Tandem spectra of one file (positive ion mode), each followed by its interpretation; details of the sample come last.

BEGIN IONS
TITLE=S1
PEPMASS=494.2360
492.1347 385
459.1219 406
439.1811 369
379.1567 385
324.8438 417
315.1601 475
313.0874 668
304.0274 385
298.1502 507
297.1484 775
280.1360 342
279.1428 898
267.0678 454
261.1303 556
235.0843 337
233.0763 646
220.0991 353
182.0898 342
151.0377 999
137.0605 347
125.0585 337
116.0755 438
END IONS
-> Ion formula C25H36NO9+; adduct and structure open. A better scan would help confirm this. It comes off at 205 s.
Peak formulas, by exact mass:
  439.1811 C21H29NO9+•
  315.1601 C19H23O4+ (loss of C6H13NO5)
  298.1502 C11H24NO8+ (loss of C14H12O)
  297.1484 C19H21O3+ (loss of C6H15NO6)
  279.1428 C12H23O7+
  235.0843 C12H13NO4+•
  151.0377 C8H7O3+
  137.0605 C8H9O2+
  125.0585 C7H9O2+

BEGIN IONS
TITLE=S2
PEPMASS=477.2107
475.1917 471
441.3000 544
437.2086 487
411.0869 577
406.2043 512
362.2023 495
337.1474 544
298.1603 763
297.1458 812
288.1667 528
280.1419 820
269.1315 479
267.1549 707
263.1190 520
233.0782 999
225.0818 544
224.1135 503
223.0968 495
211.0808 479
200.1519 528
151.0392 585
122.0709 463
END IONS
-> Best ion formula, uncertain: C25H33O9+. A better scan would help confirm this. Some main peaks are unassigned, so the spectrum may be mixed. It comes off at 206 s.

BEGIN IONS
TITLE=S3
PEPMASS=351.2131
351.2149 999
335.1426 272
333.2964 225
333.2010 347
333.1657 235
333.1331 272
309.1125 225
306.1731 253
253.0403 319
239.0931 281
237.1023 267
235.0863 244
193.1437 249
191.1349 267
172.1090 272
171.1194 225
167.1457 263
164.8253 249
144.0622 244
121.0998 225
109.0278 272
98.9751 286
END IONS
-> Best ion formula, uncertain: C18H32NaO5+. Another ion of the same compound would help confirm this. Some main peaks are unassigned, so the spectrum may be mixed. It comes off at 206 s.

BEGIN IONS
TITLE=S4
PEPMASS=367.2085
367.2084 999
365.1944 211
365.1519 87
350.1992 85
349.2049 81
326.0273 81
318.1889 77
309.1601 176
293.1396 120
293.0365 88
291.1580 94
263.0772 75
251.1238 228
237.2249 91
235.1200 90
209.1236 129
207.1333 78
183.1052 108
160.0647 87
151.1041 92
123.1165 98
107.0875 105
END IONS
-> Best ion formula, uncertain: C18H32NaO6+. A better scan would help confirm this. It comes off at 208 s.

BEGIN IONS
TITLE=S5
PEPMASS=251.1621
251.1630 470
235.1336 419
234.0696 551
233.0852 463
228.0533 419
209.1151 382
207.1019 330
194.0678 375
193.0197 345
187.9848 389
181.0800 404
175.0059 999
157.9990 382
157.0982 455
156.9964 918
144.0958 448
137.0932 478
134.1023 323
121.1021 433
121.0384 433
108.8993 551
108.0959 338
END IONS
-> Best ion formula, uncertain: C15H23O3+. This spectrum alone may not be enough to confirm it. Some main peaks are unassigned, so the spectrum may be mixed. It comes off at 212 s.

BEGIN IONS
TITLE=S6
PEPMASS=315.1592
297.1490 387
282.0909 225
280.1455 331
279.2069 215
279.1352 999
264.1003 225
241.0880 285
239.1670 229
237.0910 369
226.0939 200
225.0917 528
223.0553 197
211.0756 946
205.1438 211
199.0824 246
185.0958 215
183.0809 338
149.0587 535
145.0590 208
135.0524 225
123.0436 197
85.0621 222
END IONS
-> C19H23O4+; most likely C19H22O4 as [M+H]+. No structure assigned. It comes off at 213 s.

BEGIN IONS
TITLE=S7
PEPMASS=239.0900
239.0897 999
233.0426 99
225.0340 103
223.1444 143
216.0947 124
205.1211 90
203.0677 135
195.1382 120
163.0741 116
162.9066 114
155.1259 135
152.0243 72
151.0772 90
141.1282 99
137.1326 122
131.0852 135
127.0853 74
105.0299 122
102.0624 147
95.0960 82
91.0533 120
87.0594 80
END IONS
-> Best ion formula, uncertain: C10H16NaO5+. Another ion of the same compound would help confirm this. It comes off at 214 s.

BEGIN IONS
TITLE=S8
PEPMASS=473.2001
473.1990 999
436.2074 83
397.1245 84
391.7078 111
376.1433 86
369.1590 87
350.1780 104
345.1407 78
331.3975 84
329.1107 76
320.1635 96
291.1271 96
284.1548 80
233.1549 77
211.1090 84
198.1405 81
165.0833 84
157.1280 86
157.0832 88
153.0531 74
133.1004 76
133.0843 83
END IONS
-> Best ion formula, uncertain: C20H34NaO11+. Another ion of the same compound would help confirm this. It comes off at 214 s.

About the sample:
Organism listed for the study: Homo sapiens
Instrument: maXis
Preparation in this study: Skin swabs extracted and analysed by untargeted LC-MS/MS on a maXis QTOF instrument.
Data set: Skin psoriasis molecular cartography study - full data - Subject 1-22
